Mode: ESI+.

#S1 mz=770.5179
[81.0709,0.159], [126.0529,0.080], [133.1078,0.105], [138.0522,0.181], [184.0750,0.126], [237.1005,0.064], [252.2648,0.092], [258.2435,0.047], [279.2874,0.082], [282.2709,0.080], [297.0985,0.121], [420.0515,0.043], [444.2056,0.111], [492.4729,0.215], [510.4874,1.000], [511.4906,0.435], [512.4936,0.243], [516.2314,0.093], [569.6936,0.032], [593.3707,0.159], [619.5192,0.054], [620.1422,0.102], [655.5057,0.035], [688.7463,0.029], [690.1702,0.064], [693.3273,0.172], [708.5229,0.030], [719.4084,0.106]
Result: Tentatively the lipid PI-Cer 32:0;O3 (C38H76NO12P, [M+H]+). RT 15.3 min.

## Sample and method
Organism or sample type: Tunicata
Mass spectrometer: 6545 Q-TOF LC/MS
Preparation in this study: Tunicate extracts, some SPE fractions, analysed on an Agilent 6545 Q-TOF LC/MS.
Material: tunicate
Method: Agilent 6545 Q-TOF LC/MS
Title: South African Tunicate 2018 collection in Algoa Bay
